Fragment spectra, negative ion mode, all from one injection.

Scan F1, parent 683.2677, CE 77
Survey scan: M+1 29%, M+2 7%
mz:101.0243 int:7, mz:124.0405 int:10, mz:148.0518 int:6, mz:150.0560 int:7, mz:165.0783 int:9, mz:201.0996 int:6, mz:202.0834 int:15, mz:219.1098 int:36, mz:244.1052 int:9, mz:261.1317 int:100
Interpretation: By mass alone: 124.0405 C6H6NO2-, 101.0243 C4H5O3-. Eluted at 9.8 min.

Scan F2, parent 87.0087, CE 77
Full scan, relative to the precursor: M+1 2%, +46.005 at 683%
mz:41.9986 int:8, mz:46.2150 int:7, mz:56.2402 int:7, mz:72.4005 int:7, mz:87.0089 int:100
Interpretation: Composition C3H3O3-; not identified further. A better scan would help confirm this. Eluted at 9.9 min.

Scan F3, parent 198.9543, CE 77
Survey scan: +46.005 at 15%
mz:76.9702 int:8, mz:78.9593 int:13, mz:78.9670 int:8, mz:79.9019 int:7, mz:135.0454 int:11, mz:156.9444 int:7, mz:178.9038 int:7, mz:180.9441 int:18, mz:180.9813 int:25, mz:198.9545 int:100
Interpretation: Reads as inorganic or metal-containing ion. Estimated probability 0.80. Eluted at 10.3 min.

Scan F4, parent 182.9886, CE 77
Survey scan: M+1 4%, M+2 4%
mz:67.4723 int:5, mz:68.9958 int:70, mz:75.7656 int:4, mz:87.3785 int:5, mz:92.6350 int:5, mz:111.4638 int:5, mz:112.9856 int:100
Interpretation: Composition C3HF6O2-; not identified further. Likely class: Organooxygen compounds. Estimated probability 0.99. Eluted at 10.4 min.
Peaks:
- 68.9958 CF3-
- 112.9856 C2F3O2- (loss of CHF3)

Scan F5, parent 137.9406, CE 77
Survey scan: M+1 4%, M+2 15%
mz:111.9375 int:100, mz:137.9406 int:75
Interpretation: Reads as inorganic or metal-containing ion. A better scan would help confirm this. Estimated probability 0.78. Eluted at 10.5 min.

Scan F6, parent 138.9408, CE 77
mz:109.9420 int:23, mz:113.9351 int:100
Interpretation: Reads as inorganic or metal-containing ion. Estimated probability 0.80. The spectrum may be mixed. Eluted at 10.6 min.

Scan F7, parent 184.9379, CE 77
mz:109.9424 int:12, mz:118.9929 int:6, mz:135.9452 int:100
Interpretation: Reads as inorganic or metal-containing ion. Estimated probability 0.80. Eluted at 10.6 min.

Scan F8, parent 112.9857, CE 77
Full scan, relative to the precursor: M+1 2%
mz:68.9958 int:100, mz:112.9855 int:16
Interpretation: [M-H]- of C2HF3O2, probably Trifluoroacetic acid, O=C(O)C(F)(F)F. A better scan would help confirm this. Estimated probability 0.78. Eluted at 10.7 min.
Peaks:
- 68.9958 CF3- (loss of CO2)
- 112.9855 C2F3O2- (precursor)
Possible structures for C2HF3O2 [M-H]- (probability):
- Trifluoroacetic acid, O=C(O)C(F)(F)F, p=78%
- none of these, p=22%

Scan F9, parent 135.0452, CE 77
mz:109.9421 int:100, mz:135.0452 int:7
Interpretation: Ion formula probably C8H7O2-. Much of the strong signal is not assigned to this ion. The spectrum may be mixed. Eluted at 10.7 min.

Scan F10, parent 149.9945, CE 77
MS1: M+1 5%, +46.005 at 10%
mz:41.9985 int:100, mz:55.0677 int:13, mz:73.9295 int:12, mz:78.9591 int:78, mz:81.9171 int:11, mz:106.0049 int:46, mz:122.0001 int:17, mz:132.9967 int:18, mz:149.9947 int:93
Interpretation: C5N3O3-; most likely C5HN3O3 as [M-H]-. No structure assigned. Eluted at 10.7 min.

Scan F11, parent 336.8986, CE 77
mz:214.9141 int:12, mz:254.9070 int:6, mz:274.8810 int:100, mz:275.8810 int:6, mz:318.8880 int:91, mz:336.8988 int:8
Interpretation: Reads as inorganic or metal-containing ion. Estimated probability 0.80. Eluted at 10.9 min.

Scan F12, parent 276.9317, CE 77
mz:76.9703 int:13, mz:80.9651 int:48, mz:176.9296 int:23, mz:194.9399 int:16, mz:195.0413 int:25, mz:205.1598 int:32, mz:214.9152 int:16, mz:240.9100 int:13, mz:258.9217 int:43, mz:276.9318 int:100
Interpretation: Reads as inorganic or metal-containing ion. Estimated probability 0.80. Eluted at 11.0 min.

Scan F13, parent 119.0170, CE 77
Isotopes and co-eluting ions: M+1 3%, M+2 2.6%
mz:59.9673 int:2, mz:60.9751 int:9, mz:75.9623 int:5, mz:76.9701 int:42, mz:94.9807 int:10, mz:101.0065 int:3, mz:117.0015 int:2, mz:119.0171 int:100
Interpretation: Reads as inorganic or metal-containing ion. Estimated probability 0.80. Eluted at 11.1 min.

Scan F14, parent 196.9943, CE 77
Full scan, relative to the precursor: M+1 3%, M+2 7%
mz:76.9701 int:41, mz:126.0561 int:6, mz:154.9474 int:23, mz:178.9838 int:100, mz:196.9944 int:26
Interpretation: Reads as inorganic or metal-containing ion. Estimated probability 0.80. Eluted at 11.3 min.

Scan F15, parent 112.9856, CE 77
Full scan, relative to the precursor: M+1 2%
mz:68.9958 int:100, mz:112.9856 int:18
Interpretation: [M-H]- of C2HF3O2, probably Trifluoroacetic acid, O=C(O)C(F)(F)F. Estimated probability 0.82. Eluted at 11.9 min.
Peaks:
- 68.9958 CF3- (loss of CO2)
- 112.9856 C2F3O2- (precursor)
Possible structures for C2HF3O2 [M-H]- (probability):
- Trifluoroacetic acid, O=C(O)C(F)(F)F, p=82%
- none of these, p=18%

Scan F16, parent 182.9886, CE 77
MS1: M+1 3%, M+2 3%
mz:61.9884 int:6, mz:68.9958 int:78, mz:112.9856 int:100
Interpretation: Composition C3HF6O2-; not identified further. A better scan would help confirm this. Estimated probability 0.97. Eluted at 11.9 min.
Peaks:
- 68.9958 CF3-
- 112.9856 C2F3O2- (loss of CHF3)

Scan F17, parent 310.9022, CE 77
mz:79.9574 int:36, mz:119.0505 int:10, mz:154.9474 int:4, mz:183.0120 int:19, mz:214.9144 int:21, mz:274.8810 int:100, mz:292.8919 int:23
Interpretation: Reads as inorganic or metal-containing ion. Estimated probability 0.80. Eluted at 11.9 min.

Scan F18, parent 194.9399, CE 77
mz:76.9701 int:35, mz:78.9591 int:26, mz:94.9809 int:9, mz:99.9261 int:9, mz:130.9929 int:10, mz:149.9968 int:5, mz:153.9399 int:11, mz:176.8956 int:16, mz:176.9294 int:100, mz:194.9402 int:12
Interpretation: Reads as inorganic or metal-containing ion. Estimated probability 0.80. The spectrum may be mixed. Eluted at 12.0 min.

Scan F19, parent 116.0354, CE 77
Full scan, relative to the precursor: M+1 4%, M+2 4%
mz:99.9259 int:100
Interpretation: Composition C4H6NO3-; not identified further. Much of the strong signal is not assigned to this ion. Eluted at 12.0 min.

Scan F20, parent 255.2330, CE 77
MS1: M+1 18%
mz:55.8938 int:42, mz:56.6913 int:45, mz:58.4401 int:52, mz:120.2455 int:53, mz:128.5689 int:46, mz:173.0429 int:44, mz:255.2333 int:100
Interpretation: Composition C16H31O2-; not identified further. A better scan would help confirm this. Much of the strong signal is not assigned to this ion. Eluted at 12.0 min.

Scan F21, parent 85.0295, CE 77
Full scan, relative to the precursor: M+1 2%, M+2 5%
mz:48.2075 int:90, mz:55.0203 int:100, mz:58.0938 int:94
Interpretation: Composition C4H5O2-; not identified further. A better scan would help confirm this. Much of the strong signal is not assigned to this ion. Eluted at 12.0 min.

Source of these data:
Organism or sample type: Mus musculus
Acquired on: Thermo orbitrap exploris 240
Study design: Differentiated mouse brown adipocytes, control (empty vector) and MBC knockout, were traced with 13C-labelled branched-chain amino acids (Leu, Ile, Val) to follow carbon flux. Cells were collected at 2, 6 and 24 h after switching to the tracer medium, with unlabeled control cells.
Run details: treatment: unlabeled BCAA; material: differentiated brown adipocytes; genotype: control (empty vector); chromatography: HILIC; ACQUITY UPLC BEH Amide (100 × 2.1mm, 1.7um)
Dataset: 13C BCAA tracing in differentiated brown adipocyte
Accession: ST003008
